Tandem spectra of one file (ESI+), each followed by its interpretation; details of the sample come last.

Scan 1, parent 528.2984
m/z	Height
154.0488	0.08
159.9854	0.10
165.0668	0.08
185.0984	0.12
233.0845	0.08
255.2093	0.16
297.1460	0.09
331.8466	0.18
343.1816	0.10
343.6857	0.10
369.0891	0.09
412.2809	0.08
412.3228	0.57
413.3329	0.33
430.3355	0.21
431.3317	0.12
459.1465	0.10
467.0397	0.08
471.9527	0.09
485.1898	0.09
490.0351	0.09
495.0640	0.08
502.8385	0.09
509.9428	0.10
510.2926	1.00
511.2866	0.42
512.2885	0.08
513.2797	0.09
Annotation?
Tentative composition C27H46NO7S+. Retention time: 3.0 min.
Peaks: 154.0488 = C7H8NO3+ | 185.0984 = C10H17OS+ | 233.0845 = C10H17O4S+ | 255.2093 = C19H27+ | 412.3228 = C24H46NO2S+ | 510.2926 = C27H44NO6S+ (loss of H2O)

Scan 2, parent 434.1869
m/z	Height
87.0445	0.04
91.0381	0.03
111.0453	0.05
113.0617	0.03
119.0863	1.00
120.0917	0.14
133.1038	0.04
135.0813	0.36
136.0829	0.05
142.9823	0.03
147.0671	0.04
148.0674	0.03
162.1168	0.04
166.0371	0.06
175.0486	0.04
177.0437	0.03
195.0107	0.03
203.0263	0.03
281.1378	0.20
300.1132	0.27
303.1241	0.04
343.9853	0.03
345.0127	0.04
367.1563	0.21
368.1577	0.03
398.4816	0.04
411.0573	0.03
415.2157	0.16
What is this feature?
By mass alone: 135.0813 C9H11O+, 119.0863 C9H11+. Retention time: 5.1 min.

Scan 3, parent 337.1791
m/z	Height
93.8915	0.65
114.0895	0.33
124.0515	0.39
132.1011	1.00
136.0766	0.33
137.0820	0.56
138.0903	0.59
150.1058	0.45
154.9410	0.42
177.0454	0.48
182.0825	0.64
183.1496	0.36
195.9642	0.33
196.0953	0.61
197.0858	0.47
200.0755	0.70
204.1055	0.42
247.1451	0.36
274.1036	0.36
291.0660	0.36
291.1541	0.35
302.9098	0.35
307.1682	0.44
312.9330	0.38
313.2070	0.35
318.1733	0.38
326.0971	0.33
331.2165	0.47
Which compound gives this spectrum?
Tentative composition C17H25N2O5+. A better scan would help confirm this. Retention time: 2.4 min.

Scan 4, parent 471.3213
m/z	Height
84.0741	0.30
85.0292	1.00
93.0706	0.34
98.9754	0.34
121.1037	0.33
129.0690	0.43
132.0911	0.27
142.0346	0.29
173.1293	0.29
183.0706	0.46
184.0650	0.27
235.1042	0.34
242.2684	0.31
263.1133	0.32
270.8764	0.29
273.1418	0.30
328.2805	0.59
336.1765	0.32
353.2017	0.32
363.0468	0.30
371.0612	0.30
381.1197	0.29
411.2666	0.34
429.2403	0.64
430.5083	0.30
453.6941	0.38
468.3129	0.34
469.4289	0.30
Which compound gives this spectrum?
By mass alone: 93.0706 C7H9+, 85.0292 C4H5O2+. Retention time: 6.0 min.

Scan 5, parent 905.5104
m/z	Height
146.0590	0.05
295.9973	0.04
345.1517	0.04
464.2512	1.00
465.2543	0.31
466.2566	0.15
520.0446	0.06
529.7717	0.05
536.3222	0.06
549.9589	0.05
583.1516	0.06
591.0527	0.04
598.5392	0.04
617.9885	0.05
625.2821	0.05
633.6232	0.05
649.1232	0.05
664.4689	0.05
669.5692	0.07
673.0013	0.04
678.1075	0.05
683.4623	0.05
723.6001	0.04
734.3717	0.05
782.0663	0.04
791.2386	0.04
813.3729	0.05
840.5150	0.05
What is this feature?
Tentative composition C50H70N6NaO8+. Another ion of the same compound would help confirm this. Retention time: 2.6 min.
Peaks: 583.1516 = C27H24N6NaO8+

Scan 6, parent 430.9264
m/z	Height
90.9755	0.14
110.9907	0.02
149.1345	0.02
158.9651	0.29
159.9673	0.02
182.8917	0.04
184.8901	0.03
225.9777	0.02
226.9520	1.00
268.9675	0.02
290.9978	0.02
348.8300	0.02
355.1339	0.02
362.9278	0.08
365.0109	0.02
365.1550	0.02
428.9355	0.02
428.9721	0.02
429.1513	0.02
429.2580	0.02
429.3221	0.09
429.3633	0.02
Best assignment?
Likely inorganic or metal-containing ion. Retention time: 9.7 min.

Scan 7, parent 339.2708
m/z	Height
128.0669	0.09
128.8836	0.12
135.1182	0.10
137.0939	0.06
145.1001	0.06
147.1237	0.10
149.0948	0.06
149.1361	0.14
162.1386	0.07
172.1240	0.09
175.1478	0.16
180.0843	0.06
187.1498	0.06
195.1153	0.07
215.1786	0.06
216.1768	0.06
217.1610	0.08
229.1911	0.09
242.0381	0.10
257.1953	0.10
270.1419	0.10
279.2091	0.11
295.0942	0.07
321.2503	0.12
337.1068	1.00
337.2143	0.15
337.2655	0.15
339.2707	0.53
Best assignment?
Tentative composition C24H35O+. A better scan would help confirm this. Some main peaks are unassigned, so the spectrum may be mixed. Retention time: 5.2 min.

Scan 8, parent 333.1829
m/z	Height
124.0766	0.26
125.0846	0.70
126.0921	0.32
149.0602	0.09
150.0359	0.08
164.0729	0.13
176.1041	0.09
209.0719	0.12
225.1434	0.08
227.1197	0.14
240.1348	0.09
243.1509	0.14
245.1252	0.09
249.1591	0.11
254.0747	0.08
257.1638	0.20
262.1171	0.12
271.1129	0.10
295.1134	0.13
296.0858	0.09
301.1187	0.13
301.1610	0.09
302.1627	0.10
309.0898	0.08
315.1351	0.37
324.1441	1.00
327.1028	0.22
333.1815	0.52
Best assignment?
Tentative composition C18H25N2O4+. A better scan would help confirm this. Retention time: 3.6 min.

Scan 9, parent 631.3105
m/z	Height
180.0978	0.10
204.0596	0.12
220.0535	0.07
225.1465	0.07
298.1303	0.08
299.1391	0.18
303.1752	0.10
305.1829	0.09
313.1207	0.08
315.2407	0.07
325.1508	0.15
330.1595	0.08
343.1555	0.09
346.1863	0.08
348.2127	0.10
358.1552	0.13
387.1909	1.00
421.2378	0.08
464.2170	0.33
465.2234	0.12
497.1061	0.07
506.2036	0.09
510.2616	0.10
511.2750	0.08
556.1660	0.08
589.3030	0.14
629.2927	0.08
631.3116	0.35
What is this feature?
Ion C33H44N4NaO7+, likely [M+Na]+ of C33H44N4O7; structure open. Likely class: Tetrapyrroles and derivatives. Another ion of the same compound would help confirm this. Retention time: 3.8 min.
Peaks: 180.0978 = C5H14N3O4+ | 204.0596 = C4H11N3NaO5+ | 220.0535 = C4H11N3NaO6+ | 225.1465 = C11H22NaO3+ | 303.1752 = C22H23O+ | 511.2750 = C27H40N2NaO6+ | 631.3116 = precursor

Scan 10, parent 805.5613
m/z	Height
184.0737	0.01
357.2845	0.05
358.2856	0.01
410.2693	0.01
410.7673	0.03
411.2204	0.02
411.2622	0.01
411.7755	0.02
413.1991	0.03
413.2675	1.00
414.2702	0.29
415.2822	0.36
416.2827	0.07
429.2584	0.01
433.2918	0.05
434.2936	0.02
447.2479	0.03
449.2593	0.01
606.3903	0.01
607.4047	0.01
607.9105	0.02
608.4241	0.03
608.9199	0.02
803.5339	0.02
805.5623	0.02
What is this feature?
Ion C48H78NaO8+, likely [M+Na]+ of C48H78O8; structure open. Another ion of the same compound would help confirm this. Retention time: 5.3 min.

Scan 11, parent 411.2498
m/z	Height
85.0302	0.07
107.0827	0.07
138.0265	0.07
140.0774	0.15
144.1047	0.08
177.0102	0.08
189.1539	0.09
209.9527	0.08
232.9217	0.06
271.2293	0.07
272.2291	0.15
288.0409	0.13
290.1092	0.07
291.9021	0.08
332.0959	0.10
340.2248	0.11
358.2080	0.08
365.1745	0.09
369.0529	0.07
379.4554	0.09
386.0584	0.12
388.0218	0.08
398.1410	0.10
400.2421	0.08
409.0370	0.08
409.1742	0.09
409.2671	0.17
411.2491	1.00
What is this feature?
The ion is C24H36NaO4+. Another ion of the same compound would help confirm this. Retention time: 5.0 min.

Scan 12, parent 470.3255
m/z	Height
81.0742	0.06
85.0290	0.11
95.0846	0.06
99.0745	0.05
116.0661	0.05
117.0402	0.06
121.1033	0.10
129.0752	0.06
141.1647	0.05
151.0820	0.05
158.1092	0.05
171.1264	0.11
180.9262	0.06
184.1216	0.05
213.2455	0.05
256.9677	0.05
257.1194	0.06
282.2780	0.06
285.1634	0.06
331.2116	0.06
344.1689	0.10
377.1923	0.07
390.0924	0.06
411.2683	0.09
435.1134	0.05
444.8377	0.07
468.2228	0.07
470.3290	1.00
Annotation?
Tentative composition C29H44NO4+. A better scan would help confirm this. Retention time: 5.9 min.

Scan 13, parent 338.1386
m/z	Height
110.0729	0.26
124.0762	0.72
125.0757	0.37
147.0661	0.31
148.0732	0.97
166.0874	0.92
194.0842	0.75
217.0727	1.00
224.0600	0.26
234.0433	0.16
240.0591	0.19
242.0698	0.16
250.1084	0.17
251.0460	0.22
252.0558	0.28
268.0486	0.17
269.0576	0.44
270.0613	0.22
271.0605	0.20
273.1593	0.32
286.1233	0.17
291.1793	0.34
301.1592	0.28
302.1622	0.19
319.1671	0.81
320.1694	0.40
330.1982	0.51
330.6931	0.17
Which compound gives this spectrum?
Tentative composition C20H20NO4+. Retention time: 3.3 min.

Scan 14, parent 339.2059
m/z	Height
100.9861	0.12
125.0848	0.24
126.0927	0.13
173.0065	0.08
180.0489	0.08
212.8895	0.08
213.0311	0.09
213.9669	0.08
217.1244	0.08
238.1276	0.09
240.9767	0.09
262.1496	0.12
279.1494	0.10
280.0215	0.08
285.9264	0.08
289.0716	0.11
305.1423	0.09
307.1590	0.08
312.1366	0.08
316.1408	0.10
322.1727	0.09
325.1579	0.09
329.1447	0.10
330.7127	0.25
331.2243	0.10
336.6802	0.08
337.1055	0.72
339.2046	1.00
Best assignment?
Tentative composition C21H27N2O2+. A better scan would help confirm this. Retention time: 3.3 min.

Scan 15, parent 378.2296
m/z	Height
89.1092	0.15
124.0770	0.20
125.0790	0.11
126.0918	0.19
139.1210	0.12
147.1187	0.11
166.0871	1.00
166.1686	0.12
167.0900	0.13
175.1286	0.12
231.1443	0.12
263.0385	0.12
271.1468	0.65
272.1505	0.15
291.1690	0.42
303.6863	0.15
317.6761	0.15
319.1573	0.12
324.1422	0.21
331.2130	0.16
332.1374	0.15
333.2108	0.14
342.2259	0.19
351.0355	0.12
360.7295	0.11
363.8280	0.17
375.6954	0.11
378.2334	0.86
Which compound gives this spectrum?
Neutral losses: C3H9N to 319.1573. By mass alone: 124.0770 C7H10NO+. Retention time: 3.7 min.

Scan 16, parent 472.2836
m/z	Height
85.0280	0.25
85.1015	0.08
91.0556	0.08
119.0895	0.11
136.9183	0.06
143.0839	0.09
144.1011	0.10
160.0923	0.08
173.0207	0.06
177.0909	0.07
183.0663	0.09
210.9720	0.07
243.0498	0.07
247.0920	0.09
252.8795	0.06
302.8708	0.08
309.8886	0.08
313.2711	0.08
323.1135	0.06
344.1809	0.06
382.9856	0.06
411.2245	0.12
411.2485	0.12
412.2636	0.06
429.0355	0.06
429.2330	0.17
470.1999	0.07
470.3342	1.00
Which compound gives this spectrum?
Tentative composition C22H44NNaO6P+. Another ion of the same compound would help confirm this. Retention time: 6.0 min.

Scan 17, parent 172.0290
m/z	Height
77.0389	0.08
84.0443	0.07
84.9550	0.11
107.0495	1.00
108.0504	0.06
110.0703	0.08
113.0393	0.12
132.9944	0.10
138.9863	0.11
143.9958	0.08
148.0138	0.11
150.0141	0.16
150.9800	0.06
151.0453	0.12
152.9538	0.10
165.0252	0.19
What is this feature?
By mass alone: 84.0443 C4H6NO+. Retention time: 1.5 min.

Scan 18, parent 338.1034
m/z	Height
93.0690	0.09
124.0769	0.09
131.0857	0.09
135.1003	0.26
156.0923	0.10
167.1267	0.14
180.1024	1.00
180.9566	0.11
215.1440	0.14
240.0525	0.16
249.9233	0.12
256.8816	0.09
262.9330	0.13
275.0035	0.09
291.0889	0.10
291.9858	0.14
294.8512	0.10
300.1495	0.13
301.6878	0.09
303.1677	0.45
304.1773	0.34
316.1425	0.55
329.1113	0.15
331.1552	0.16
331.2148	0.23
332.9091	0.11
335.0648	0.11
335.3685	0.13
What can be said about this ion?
By mass alone: 131.0857 C10H11+, 124.0769 C7H10NO+. Retention time: 4.8 min.

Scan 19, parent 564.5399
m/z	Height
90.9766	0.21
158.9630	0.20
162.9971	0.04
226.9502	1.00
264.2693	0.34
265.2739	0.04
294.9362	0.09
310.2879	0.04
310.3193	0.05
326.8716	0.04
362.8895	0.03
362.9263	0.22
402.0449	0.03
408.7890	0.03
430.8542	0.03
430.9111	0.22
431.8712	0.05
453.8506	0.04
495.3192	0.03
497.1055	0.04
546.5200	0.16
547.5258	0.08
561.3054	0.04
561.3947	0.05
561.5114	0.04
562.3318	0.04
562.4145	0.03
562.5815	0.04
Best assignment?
The ion is C36H70NO3+. A better scan would help confirm this. Some main peaks are unassigned, so the spectrum may be mixed. Retention time: 9.8 min.

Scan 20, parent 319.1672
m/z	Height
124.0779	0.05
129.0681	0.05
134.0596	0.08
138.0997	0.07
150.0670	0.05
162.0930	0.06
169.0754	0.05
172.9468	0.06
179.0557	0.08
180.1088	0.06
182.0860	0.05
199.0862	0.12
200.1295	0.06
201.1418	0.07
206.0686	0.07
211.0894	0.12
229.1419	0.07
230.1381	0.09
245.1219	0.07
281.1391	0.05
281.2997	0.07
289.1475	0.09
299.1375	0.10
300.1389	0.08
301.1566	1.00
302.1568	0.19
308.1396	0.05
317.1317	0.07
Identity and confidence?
Ion C17H23N2O4+, likely [M+H]+ of C17H22N2O4; structure open. A better scan would help confirm this. Retention time: 3.8 min.
Peaks: 134.0596 = C8H8NO+ | 169.0754 = C11H9N2+ | 199.0862 = C12H11N2O+ | 200.1295 = C10H18NO3+ | 230.1381 = C11H20NO4+ (loss of C6H3N) | 301.1566 = C17H21N2O3+ (loss of H2O)

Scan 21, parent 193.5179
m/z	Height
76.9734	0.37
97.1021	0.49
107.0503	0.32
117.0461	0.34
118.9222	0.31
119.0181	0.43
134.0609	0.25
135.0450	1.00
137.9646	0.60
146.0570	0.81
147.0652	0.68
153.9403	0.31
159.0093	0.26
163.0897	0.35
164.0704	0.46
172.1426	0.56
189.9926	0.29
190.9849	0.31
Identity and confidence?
No confident match or formula. Retention time: 2.3 min.

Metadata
Organism: Homo sapiens
MS platform: impact
Run details: method: C18 reverse phase, ESI positive, Maxis Impact HD; time: day 24; clinical group: healthy; material: feces; extract: ethanol-water (9:1)
Dataset: Malawi Legume Study
Repository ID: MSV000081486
